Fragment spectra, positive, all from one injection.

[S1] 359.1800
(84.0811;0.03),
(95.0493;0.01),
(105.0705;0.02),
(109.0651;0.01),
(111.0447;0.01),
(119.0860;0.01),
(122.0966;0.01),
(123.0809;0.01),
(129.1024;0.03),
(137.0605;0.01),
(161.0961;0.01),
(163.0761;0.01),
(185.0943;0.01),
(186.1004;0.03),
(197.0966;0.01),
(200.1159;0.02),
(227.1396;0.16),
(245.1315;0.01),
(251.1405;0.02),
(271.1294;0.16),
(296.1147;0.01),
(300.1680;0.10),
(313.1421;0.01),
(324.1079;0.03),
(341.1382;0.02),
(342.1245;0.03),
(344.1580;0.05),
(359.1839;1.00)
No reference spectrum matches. No formula scored well. Small ions: 129.1024 C6H13N2O+, 119.0860 C9H11+, 111.0447 C6H7O2+, 105.0705 C8H9+, 95.0493 C6H7O+, 84.0811 C5H10N+. Often a marker: 84.0811 (lysine or pipecolate immonium); isomers are possible. tR 127 s.

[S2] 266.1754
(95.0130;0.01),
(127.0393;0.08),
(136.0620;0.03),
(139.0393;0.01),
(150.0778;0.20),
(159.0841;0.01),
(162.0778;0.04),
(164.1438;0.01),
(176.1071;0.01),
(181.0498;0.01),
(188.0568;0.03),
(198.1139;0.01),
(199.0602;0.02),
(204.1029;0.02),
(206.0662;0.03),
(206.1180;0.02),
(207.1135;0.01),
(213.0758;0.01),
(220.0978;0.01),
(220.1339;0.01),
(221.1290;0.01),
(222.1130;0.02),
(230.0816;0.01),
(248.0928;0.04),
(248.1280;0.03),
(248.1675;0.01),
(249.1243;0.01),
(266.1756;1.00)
Ion formula C15H24NO3+; adduct and structure open. A better scan would help confirm this. tR 128 s.

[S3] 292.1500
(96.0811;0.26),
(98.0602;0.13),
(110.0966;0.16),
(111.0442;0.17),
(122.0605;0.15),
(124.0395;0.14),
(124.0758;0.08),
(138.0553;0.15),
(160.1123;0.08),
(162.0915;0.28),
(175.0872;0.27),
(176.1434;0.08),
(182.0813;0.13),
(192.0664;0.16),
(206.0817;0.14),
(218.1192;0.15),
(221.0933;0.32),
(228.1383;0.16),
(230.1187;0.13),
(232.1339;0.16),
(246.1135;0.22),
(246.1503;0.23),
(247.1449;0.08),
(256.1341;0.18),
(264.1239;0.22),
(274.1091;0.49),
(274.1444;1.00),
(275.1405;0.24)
Probably not a sample metabolite as such: calcium adduct ion, CaC11H28N2O2S+. tR 133 s.

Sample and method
Source given for the study: environmental samples
Mass spectrometer: Q Exactive
Sample: material: reef seawater dissolved organic matter (PPL extract); setting: coral reef, Moorea; extract: solid-phase extraction (PPL)
Dataset: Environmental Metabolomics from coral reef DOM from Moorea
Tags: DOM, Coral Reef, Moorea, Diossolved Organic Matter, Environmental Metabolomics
